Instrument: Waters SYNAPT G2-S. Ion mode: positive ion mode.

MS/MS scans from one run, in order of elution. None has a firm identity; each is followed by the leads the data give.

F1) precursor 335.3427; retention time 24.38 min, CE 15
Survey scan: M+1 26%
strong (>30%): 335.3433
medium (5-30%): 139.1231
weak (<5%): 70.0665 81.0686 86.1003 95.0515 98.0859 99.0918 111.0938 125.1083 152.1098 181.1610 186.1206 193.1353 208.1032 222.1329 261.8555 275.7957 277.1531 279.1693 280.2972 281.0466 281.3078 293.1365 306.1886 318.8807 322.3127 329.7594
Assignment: Mass differences fit 3 H2O to 281.3078. By mass alone: 139.1231 C8H15N2+, 125.1083 C7H13N2+, 99.0918 C5H11N2+, 70.0665 C4H8N+. Often a marker: 70.0665 (proline immonium); isomers are possible.

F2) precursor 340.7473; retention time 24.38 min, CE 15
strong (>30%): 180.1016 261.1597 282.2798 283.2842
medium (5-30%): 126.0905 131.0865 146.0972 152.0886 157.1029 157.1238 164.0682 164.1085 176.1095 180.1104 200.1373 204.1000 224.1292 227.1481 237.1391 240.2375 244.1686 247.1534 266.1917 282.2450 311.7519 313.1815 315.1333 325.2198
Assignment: Reads as multiply charged ion. This ion alone may not settle the call. The spectrum may be mixed.

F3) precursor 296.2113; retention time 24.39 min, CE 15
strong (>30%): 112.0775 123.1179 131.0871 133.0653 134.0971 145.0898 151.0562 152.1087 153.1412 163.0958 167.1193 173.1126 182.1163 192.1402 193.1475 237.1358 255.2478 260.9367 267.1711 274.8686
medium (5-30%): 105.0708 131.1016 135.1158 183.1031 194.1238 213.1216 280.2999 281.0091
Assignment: Reads as multiply charged ion. This ion alone may not settle the call. The spectrum may be mixed.

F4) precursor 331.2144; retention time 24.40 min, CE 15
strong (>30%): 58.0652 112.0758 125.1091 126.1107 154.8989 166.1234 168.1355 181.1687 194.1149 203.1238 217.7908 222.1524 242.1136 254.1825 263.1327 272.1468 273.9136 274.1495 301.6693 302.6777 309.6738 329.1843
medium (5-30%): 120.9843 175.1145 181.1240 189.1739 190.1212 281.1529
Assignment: Reads as multiply charged ion. This ion alone may not settle the call. The spectrum may be mixed.

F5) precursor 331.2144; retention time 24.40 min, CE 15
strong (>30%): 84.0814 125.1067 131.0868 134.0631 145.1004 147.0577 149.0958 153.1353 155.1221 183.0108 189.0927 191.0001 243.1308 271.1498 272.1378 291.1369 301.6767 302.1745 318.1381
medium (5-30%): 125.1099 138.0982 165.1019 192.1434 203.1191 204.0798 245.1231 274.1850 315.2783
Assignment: Reads as multiply charged ion. This ion alone may not settle the call. The spectrum may be mixed.

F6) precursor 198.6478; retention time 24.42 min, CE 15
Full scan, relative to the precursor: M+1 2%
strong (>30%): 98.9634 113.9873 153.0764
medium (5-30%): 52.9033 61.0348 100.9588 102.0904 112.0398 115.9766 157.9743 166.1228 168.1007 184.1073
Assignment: Reads as multiply charged ion. This ion alone may not settle the call.

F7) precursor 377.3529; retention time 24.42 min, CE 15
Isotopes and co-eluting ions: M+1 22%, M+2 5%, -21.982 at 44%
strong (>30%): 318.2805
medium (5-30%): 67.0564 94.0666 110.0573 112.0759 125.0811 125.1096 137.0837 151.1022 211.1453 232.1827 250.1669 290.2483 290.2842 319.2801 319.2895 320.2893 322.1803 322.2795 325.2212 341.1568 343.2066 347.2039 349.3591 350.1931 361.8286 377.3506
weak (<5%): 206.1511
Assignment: Mass differences fit C3H9N to 318.2805. By mass alone: 94.0666 C6H8N+.

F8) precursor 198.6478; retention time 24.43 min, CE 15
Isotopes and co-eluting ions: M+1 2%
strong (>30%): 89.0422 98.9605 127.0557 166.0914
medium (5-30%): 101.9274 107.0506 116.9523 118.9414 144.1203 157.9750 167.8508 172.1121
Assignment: Reads as multiply charged ion. This ion alone may not settle the call.

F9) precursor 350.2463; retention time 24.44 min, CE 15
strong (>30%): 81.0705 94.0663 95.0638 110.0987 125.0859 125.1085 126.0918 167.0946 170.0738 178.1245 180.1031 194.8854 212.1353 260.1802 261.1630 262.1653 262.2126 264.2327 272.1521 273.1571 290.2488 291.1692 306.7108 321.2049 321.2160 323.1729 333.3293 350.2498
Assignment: By mass alone: 125.1085 C7H13N2+, 94.0663 C6H8N+, 81.0705 C6H9+. The spectrum may be mixed.

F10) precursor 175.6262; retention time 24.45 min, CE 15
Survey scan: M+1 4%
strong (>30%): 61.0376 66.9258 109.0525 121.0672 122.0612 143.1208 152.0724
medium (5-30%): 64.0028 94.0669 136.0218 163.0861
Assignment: Reads as multiply charged ion. This ion alone may not settle the call.

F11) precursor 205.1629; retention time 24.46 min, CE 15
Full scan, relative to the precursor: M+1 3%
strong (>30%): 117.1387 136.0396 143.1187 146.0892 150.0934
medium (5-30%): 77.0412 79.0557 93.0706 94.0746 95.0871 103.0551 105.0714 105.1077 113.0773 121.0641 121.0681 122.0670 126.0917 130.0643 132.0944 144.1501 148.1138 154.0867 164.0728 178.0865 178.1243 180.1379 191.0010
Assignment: Reads as multiply charged ion. This ion alone may not settle the call.

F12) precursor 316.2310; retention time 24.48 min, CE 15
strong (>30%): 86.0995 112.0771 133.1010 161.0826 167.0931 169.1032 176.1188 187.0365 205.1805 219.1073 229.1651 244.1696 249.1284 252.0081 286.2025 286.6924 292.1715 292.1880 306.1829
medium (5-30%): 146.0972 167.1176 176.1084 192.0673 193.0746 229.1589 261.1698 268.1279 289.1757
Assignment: Reads as multiply charged ion. This ion alone may not settle the call. The spectrum may be mixed.

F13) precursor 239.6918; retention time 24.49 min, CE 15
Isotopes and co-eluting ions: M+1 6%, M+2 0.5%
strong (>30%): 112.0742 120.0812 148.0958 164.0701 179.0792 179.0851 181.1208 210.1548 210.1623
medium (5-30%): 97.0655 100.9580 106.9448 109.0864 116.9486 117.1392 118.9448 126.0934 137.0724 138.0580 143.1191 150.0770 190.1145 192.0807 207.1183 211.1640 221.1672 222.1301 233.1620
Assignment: Reads as multiply charged ion. This ion alone may not settle the call.

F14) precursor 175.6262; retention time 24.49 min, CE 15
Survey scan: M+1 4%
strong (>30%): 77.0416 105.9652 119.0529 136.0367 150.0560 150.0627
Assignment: Reads as multiply charged ion. This ion alone may not settle the call.

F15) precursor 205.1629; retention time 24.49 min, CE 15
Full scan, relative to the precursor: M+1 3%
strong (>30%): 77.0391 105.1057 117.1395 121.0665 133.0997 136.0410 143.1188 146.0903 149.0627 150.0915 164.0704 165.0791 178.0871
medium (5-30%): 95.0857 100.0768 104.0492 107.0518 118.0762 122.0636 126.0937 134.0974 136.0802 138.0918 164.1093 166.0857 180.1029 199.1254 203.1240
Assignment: Reads as multiply charged ion. This ion alone may not settle the call.

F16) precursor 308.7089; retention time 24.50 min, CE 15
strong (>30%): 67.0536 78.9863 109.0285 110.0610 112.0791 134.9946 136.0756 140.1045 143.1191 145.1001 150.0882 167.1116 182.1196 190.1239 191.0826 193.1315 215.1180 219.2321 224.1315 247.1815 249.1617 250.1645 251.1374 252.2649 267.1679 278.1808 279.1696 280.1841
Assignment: Reads as multiply charged ion. This ion alone may not settle the call. The spectrum may be mixed.

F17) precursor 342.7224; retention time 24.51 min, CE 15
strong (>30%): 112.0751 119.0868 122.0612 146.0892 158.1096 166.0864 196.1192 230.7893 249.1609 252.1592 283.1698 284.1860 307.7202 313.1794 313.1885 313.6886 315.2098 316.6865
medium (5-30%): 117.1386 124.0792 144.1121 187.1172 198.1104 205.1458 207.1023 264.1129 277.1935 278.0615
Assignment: Reads as multiply charged ion. This ion alone may not settle the call. The spectrum may be mixed.

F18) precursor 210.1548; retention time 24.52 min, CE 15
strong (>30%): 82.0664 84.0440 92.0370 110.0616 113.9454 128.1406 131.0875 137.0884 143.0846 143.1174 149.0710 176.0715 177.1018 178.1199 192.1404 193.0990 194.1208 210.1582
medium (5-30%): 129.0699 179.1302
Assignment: Reads as multiply charged ion. This ion alone may not settle the call.

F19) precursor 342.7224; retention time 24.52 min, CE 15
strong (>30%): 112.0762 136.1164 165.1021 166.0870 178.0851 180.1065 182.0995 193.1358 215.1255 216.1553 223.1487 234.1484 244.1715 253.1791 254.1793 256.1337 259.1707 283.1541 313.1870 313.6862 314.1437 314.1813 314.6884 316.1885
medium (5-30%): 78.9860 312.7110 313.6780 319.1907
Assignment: Reads as multiply charged ion. This ion alone may not settle the call. The spectrum may be mixed.
